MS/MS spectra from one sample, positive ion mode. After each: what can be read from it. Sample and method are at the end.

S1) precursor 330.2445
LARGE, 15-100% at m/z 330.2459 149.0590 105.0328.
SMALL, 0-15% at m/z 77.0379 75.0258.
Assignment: Tentative composition C18H36NO2S+. It comes off at 547 s.

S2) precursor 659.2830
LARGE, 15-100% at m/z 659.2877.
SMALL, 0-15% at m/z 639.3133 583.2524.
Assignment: Tentative composition C33H50NaO8P2+. Another ion of the same compound would help confirm this. It comes off at 609 s.

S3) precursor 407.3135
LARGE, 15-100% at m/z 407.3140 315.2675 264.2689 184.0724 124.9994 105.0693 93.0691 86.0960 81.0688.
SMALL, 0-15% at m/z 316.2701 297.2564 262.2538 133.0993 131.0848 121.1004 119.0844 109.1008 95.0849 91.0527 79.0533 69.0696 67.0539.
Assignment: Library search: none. Formula: undetermined. Small ions: 131.0848 C10H11+, 121.1004 C9H13+, 119.0844 C9H11+, 109.1008 C8H13+, 105.0693 C8H9+, 95.0849 C7H11+, 93.0691 C7H9+, 86.0960 C5H12N+, 81.0688 C6H9+, 79.0533 C6H7+, 69.0696 C5H9+, 67.0539 C5H7+. It comes off at 611 s.

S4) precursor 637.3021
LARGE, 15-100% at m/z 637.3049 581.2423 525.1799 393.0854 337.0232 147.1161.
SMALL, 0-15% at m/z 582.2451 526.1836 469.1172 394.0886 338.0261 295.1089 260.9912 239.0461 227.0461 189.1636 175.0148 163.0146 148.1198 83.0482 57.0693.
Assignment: Tentative composition C33H51O8P2+. It comes off at 603 s.
Peak assignments: m/z 637.3049 precursor; m/z 581.2423 C29H43O8P2+ loss of C4H8; m/z 525.1799 C25H35O8P2+; m/z 469.1172 C21H27O8P2+; m/z 393.0854 C15H23O8P2+; m/z 260.9912 C5H11O8P2+; m/z 239.0461 C11H12O4P+; m/z 227.0461 C10H12O4P+; m/z 189.1636 C14H21+; m/z 175.0148 C6H8O4P+; m/z 163.0146 C5H8O4P+; m/z 147.1161 C11H15+; m/z 83.0482 C5H7O+; m/z 57.0693 C4H9+

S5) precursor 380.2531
LARGE, 15-100% at m/z 265.2701 264.2672.
SMALL, 0-15% at m/z 378.3304 377.3269 362.2451 266.2757 247.2401 89.0411 82.0641 81.0694.
Assignment: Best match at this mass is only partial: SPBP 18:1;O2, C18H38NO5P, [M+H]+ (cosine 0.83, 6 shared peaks). Tentative formulas, best first: C20H34N3O4+ (score 0.12, explains 50%). Small ions: 82.0641 C5H8N+, 81.0694 C6H9+. It comes off at 468 s.

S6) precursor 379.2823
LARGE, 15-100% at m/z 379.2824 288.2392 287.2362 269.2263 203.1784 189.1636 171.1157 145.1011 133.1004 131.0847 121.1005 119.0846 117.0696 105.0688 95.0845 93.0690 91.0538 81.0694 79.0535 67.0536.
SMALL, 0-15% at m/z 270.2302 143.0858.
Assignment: Likely formula C23H38O4 ([M+H]+, ion C23H39O4+). Class: Glycerolipids. It comes off at 576 s.
Peak assignments: m/z 379.2824 precursor; m/z 287.2362 C20H31O+ loss of C3H8O3; m/z 269.2263 C20H29+; m/z 203.1784 C15H23+; m/z 189.1636 C14H21+; m/z 171.1157 C13H15+; m/z 145.1011 C11H13+; m/z 133.1004 C10H13+; m/z 131.0847 C10H11+; m/z 121.1005 C9H13+; m/z 119.0846 C9H11+; m/z 117.0696 C9H9+; m/z 105.0688 C8H9+; m/z 95.0845 C7H11+; m/z 93.0690 C7H9+; m/z 91.0538 C7H7+; m/z 81.0694 C6H9+; m/z 79.0535 C6H7+; m/z 67.0536 C5H7+

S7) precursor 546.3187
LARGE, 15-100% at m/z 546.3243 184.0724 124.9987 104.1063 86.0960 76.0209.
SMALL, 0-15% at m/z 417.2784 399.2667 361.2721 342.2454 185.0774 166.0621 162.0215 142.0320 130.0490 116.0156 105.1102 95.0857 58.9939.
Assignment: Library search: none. Formula: undetermined. Small ions: 130.0490 C5H8NO3+, 104.1063 C5H14NO+, 86.0960 C5H12N+. Often a marker: 104.1063 (choline); isomers are possible. It comes off at 516 s.

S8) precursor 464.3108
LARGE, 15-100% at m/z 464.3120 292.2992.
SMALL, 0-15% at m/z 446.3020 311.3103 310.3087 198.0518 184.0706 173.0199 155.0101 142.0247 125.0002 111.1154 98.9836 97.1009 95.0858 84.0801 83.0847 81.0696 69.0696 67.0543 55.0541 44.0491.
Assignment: Likely the lipid LPE O-18:2 (C23H46NO6P, [M+H]+). It comes off at 541 s.
Peak assignments: m/z 464.3120 precursor; m/z 446.3020 C23H45NO5P+ loss of H2O; m/z 310.3087 C20H40NO+; m/z 292.2992 C20H38N+; m/z 198.0518 C5H13NO5P+; m/z 173.0199 C3H10O6P+; m/z 155.0101 C3H8O5P+; m/z 142.0247 C2H9NO4P+; m/z 111.1154 C8H15+; m/z 98.9836 H4O4P+; m/z 97.1009 C7H13+; m/z 95.0858 C7H11+; m/z 84.0801 C5H10N+; m/z 83.0847 C6H11+; m/z 81.0696 C6H9+; m/z 69.0696 C5H9+; m/z 67.0543 C5H7+; m/z 55.0541 C4H7+; m/z 44.0491 C2H6N+

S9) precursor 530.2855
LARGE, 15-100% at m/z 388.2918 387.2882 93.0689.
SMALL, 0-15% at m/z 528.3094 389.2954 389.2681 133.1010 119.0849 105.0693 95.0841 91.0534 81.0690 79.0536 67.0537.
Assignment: Tentative composition C26H45NO8P+. Class: Glycerophospholipids. It comes off at 515 s.
Peak assignments: m/z 389.2681 C24H37O4+; m/z 387.2882 C25H39O3+; m/z 133.1010 C10H13+; m/z 119.0849 C9H11+; m/z 105.0693 C8H9+; m/z 95.0841 C7H11+; m/z 93.0689 C7H9+; m/z 91.0534 C7H7+; m/z 81.0690 C6H9+; m/z 79.0536 C6H7+; m/z 67.0537 C5H7+

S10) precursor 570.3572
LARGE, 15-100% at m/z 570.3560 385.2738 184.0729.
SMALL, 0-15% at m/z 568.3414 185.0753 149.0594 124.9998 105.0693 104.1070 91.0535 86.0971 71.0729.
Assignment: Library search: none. Formula: undetermined. Small ions: 105.0693 C8H9+, 104.1070 C5H14NO+, 91.0535 C7H7+. It comes off at 508 s.

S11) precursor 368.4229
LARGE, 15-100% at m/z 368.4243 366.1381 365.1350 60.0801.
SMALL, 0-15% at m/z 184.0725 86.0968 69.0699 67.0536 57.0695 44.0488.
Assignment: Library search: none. Formula: undetermined. Small ions: 86.0968 C5H12N+, 69.0699 C5H9+, 67.0536 C5H7+, 60.0801 C3H10N+, 57.0695 C4H9+, 44.0488 C2H6N+. It comes off at 591 s.

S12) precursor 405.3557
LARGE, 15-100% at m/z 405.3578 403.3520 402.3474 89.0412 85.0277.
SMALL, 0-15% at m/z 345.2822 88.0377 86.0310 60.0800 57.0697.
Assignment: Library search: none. Formula: undetermined. Small ions: 85.0277 C4H5O2+, 60.0800 C3H10N+, 57.0697 C4H9+. Often a marker: 85.0277 (the acylcarnitine marker); isomers are possible. It comes off at 504 s.

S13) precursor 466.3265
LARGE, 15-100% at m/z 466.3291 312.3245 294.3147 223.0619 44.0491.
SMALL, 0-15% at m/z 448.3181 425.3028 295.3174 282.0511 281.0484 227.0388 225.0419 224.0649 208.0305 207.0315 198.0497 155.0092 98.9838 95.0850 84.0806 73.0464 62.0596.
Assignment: Likely formula C23H48NO6P ([M+H]+, ion C23H49NO6P+). Class: Glycerophospholipids. It comes off at 579 s.
Peak assignments: m/z 466.3291 precursor; m/z 448.3181 C23H47NO5P+ loss of H2O; m/z 425.3028 C21H46O6P+ loss of C2H3N; m/z 312.3245 C20H42NO+; m/z 294.3147 C20H40N+; m/z 155.0092 C3H8O5P+; m/z 98.9838 H4O4P+; m/z 95.0850 C7H11+; m/z 84.0806 C5H10N+; m/z 62.0596 C2H8NO+; m/z 44.0491 C2H6N+

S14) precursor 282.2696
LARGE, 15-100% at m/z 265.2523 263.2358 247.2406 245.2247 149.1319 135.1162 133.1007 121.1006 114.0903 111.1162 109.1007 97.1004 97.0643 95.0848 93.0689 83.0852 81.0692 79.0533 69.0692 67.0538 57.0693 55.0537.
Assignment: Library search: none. Formula: undetermined. Small ions: 81.0692 C6H9+, 79.0533 C6H7+, 69.0692 C5H9+, 67.0538 C5H7+, 57.0693 C4H9+, 55.0537 C4H7+. It comes off at 604 s.

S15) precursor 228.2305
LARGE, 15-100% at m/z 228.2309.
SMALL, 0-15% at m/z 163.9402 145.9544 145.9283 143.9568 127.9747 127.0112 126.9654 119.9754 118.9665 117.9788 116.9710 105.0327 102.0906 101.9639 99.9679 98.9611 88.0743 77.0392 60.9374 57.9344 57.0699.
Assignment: Tentative composition C14H30NO+. The call may need more than this one scan. It comes off at 538 s.

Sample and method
Organism or sample type: Mus musculus
MS platform: impact II
This injection: material: lung; method: reversed-phase C18, positive mode, Impact II QTOF
Data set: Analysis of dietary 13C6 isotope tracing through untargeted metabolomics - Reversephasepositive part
